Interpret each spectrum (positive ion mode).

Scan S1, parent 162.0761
- 56.0500	100 C3H6N+
- 60.0812	132 C3H10N+
- 70.0655	122 C4H8N+
- 84.0445	999 C4H6NO+
- 102.0915	89
- 103.0391	148 C4H7O3+
- 116.0708	690 C5H10NO2+
- 130.0502	325 C5H8NO3+
- 145.0498	90 C6H9O4+
- 162.0762	93 C6H12NO4+ (precursor)
Annotation: Likely Glutamic acid gamma methyl ester, COC(=O)CCC(N)C(=O)O (C6H11NO4, [M+H]+). Likely class: Carboxylic acids and derivatives. Eluted at 17 s.
Chance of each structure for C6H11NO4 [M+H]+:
  Glutamic acid gamma methyl ester, COC(=O)CCC(N)C(=O)O 84%
  something else 16%

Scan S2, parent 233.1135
- 70.0291	370 C3H4NO+
- 70.0654	422 C4H8N+
- 72.0811	999 C4H10N+
- 74.0241	222 C2H4NO2+
- 86.0966	480 C5H12N+
- 118.0864	388 C5H12NO2+
- 170.0816	201 C8H12NO3+
- 187.1082	720 C8H15N2O3+
- 193.9304	410
- 211.9404	266
Annotation: [M+H]+ of C9H16N2O5; a weak lead is Aspartyl-Valine, CC(C)C(NC(=O)C(N)CC(=O)O)C(=O)O or something close to it. Eluted at 26 s.

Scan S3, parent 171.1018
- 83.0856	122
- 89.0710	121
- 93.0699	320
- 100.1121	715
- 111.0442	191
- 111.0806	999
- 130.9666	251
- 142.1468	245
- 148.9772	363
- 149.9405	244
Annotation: Likely formula C9H14O3 ([M+H]+, ion C9H15O3+). Some main peaks are unassigned, so the spectrum may be mixed. Eluted at 39 s.

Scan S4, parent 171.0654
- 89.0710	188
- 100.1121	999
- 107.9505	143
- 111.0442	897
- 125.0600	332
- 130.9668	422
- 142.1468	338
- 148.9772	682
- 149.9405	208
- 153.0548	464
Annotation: Likely formula C8H10O4 ([M+H]+, ion C8H11O4+). Some main peaks are unassigned, so the spectrum may be mixed. Eluted at 87 s.

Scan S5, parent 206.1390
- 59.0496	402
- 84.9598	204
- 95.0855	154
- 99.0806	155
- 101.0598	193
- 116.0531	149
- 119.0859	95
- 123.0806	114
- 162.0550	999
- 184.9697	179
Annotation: Composition C9H20NO4+; not identified further. Another ion of the same compound would help confirm this. Some main peaks are unassigned, so the spectrum may be mixed. Eluted at 114 s.

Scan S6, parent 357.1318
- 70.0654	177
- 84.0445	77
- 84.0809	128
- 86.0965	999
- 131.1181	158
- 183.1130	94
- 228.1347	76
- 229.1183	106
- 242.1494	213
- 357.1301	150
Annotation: Low-mass fragments fit 131.1181 C6H15N2O+, 86.0965 C5H12N+, 84.0809 C5H10N+, 84.0445 C4H6NO+, 70.0654 C4H8N+. Commonly read as 86.0965 (leucine or isoleucine immonium), 70.0654 (proline immonium), though other structures fit. Eluted at 131 s.

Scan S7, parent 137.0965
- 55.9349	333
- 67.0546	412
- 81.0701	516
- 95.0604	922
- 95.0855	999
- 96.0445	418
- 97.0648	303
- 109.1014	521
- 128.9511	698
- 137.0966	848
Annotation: Composition C9H13O+; not identified further. Eluted at 147 s.

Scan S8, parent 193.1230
- 89.0597	248
- 107.0856	214 C8H11+
- 119.0858	198 C9H11+
- 123.0807	145 C8H11O+
- 123.1171	169 C9H15+
- 135.0444	323 C8H7O2+
- 147.1172	637 C11H15+
- 151.1120	999 C10H15O+
- 175.1121	225 C12H15O+
- 193.1226	139 C12H17O2+ (precursor)
Annotation: Likely formula C12H16O2 ([M+H]+, ion C12H17O2+). Eluted at 163 s.

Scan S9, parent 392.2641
- 71.0858	170 C5H11+
- 86.0965	107
- 97.0649	184 C6H9O+
- 99.0442	195 C5H7O2+
- 101.0598	99 C5H9O2+
- 113.0598	116 C6H9O2+
- 123.0806	171 C8H11O+
- 149.0235	999 C8H5O3+
- 150.0268	166
- 167.0338	100 C8H7O4+
Annotation: Likely formula C19H34O7 ([M+NH4]+, ion C19H38NO7+). Eluted at 183 s.

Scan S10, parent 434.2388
- 95.0856	509 C7H11+
- 97.0649	460 C6H9O+
- 99.0442	290 C5H7O2+
- 107.0857	475 C8H11+
- 109.1014	484 C8H13+
- 121.1015	343 C9H13+
- 123.0807	304 C8H11O+
- 149.1327	914 C11H17+
- 205.1590	416 C14H21O+
- 223.1694	999 C14H23O2+
Annotation: Likely formula C20H32O9 ([M+NH4]+, ion C20H36NO9+). Eluted at 204 s.

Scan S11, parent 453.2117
- 85.0286	223 C4H5O2+
- 97.0649	261 C6H9O+
- 109.0650	201 C7H9O+
- 123.0806	543 C8H11O+
- 149.0963	245 C10H13O+
- 213.1641	361 C16H21+
- 231.1744	999 C16H23O+
- 232.1777	212
- 276.1680	190
- 277.1804	625 C17H25O3+
Annotation: Likely formula C23H32O9 ([M+H]+, ion C23H33O9+). Eluted at 205 s.
Chance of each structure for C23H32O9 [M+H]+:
  CC1(C(=O)OC2OC(C(=O)O)C(O)C(O)C2O)CCCC2(C)C3CCC(=O)C=C3CCC12 (in silico) 14%
  something else 86%

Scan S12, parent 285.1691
- 83.0494	302 C5H7O+
- 97.0649	241 C6H9O+
- 109.0650	276 C7H9O+
- 111.0443	530 C6H7O2+
- 113.0599	278 C6H9O2+
- 121.1013	254 C9H13+
- 123.0807	455 C8H11O+
- 167.1070	999 C10H15O2+
- 211.1333	306 C12H19O3+
- 223.1332	459 C13H19O3+
Annotation: Best ion formula, uncertain: C15H25O5+. Eluted at 210 s.

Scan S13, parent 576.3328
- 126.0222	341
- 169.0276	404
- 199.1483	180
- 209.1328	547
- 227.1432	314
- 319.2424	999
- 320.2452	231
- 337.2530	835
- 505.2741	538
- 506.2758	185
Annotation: Unknown. Eluted at 211 s.

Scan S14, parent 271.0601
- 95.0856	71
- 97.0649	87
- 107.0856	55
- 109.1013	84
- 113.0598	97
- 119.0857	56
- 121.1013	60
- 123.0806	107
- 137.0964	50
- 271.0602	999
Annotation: Best ion formula, uncertain: C15H11O5+. A better scan would help confirm this. Eluted at 227 s.

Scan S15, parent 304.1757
- 95.0855	347 C7H11+
- 97.0649	292 C6H9O+
- 99.0441	283 C5H7O2+
- 99.0806	134 C6H11O+
- 101.0598	130 C5H9O2+
- 109.1014	155 C8H13+
- 111.0806	185 C7H11O+
- 113.0598	999 C6H9O2+
- 123.1171	388 C9H15+
- 151.1119	371 C10H15O+
Annotation: Best ion formula, uncertain: C14H26NO6+. Eluted at 232 s.

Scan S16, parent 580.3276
- 95.0855	136 C7H11+
- 97.0649	207 C6H9O+
- 99.0440	117 C5H7O2+
- 121.1010	79 C9H13+
- 123.0807	174 C8H11O+
- 148.0042	999
- 384.8979	82
- 398.4355	79
- 476.5182	81
- 496.4356	85
Annotation: [M+Na]+ of C29H51NO7S; a weak lead is CC(CCCC(C)C1CCC2C3C(O)CC4CC(O)CCC4(C)C3CC(O)C12C)C(=O)NCCS(=O)(=O)O or something close to it. Likely class: Steroids and steroid derivatives. Another ion of the same compound would help confirm this. Eluted at 249 s.

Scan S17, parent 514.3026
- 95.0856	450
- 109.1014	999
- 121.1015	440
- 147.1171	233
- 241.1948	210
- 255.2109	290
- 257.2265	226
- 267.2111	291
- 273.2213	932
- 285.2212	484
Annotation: Low-mass fragments fit 147.1171 C11H15+, 121.1015 C9H13+, 109.1014 C8H13+, 95.0856 C7H11+. Eluted at 254 s.

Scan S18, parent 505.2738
- 67.0546	215 C5H7+
- 76.0218	513 C2H6NS+
- 79.0545	199 C6H7+
- 91.0541	280 C7H7+
- 95.0855	215 C7H11+
- 116.0166	293 C4H6NOS+
- 117.0702	254 C9H9+
- 144.0114	254 C5H6NO2S+
- 162.0220	999 C5H8NO3S+
- 179.0488	719
Annotation: Best ion formula, uncertain: C27H41N2O5S+. Eluted at 279 s.

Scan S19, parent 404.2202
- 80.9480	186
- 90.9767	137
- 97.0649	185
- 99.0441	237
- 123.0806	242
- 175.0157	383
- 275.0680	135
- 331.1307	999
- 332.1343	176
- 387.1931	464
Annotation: Losses from the precursor: NH3 to 387.1931. Low-mass fragments fit 123.0806 C8H11O+, 99.0441 C5H7O2+, 97.0649 C6H9O+. Tentative formulas, best first: C19H35NO6P+, score 0.10. Eluted at 282 s.

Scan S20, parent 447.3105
- 93.0700	157 C7H9+
- 95.0856	169 C7H11+
- 99.0442	252 C5H7O2+
- 105.0700	211 C8H9+
- 119.0859	163 C9H11+
- 122.0272	315
- 147.1171	167 C11H15+
- 255.2108	610 C19H27+
- 273.2213	999 C19H29O+
- 274.2246	229
Annotation: Likely formula C27H42O5 ([M+H]+, ion C27H43O5+). Eluted at 284 s.
Chance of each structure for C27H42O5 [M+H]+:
  CC1COC2(OC3CC4C5CCC6CC(O)CCC6(C)C5CCC4(C)C3C2C)C(O)C1=O 10%
  CC1C2C(CC3C4CCC5CC(O)CCC5(C)C4CCC32C)OC12CCC(C(=O)O)CO2 (in silico) 7%
  something else 83%

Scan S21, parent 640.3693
- 151.0755	457 C9H11O2+
- 191.1077	105 C12H15O2+
- 252.0363	74 C7H10NO9+
- 255.2109	300 C19H27+
- 256.2142	120
- 268.3206	78
- 273.2213	999 C19H29O+
- 274.2244	226
- 447.3098	486 C27H43O5+
- 448.3146	131
Annotation: Best ion formula, uncertain: C33H54NO11+. Eluted at 285 s.

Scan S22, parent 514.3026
- 81.0700	201 C6H9+
- 95.0856	489 C7H11+
- 109.1014	373 C8H13+
- 121.1015	219 C9H13+
- 149.1326	303 C11H17+
- 161.1324	214 C12H17+
- 163.1482	216 C12H19+
- 257.2261	221 C19H29+
- 275.2370	490 C19H31O+
- 303.2318	999 C20H31O2+
Annotation: Likely formula C26H40O9 ([M+NH4]+, ion C26H44NO9+). Eluted at 289 s.

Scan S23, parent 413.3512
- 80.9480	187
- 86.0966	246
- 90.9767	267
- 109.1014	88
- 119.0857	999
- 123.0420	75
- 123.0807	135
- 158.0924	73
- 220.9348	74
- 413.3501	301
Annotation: Low-mass fragments fit 158.0924 C6H12N3O2+, 123.0807 C8H11O+, 119.0857 C9H11+, 109.1014 C8H13+, 86.0966 C5H12N+. Commonly read as 86.0966 (leucine or isoleucine immonium), though other structures fit. Eluted at 297 s.

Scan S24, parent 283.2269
- 69.0702	252 C5H9+
- 80.9480	999
- 83.0857	233 C6H11+
- 89.0598	209
- 90.9767	299
- 95.0855	230 C7H11+
- 109.1014	454 C8H13+
- 121.1015	157 C9H13+
- 149.0600	171
- 265.2166	182 C17H29O2+
Annotation: Composition C17H31O3+; not identified further. Eluted at 303 s.

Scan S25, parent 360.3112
- 69.0702	354 C5H9+
- 81.0700	234 C6H9+
- 83.0858	196 C6H11+
- 95.0856	310 C7H11+
- 101.0600	194 C5H9O2+
- 105.0336	320 C7H5O+
- 109.1014	634 C8H13+
- 119.0858	702 C9H11+
- 123.1171	333 C9H15+
- 163.0754	999
Annotation: Likely formula C20H38O4 ([M+NH4]+, ion C20H42NO4+). A better scan would help confirm this. Eluted at 340 s.

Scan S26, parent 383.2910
- 91.8902	116
- 109.1016	197 C8H13+
- 121.1016	172 C9H13+
- 167.1073	173 C10H15O2+
- 176.1076	200 C11H14NO+
- 194.1182	999 C11H16NO2+
- 195.1219	99
- 212.1285	508 C11H18NO3+
- 317.2068	197
- 349.3107	221
Annotation: Likely formula C21H35NO4 ([M+NH4]+, ion C21H39N2O4+). Eluted at 378 s.

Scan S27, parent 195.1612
- 89.0598	503
- 97.0761	344 C5H9N2+
- 109.0762	397 C6H9N2+
- 110.0715	483 C5H8N3+
- 112.0872	482 C5H10N3+
- 135.1172	999
- 136.0874	366 C7H10N3+
- 138.1031	502 C7H12N3+
- 151.0981	629 C7H11N4+
- 179.1296	466 C9H15N4+
Annotation: Best ion formula, uncertain: C10H19N4+. Eluted at 488 s.

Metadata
Organism or sample type: Mus musculus
Instrument: Q Exactive
Preparation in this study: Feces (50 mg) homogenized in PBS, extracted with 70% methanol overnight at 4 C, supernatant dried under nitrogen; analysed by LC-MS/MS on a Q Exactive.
Sample: material: feces; treatment: mono-colonized with Lachnospiraceae sp
Dataset: Mono-Colonized GF Reporter Mice
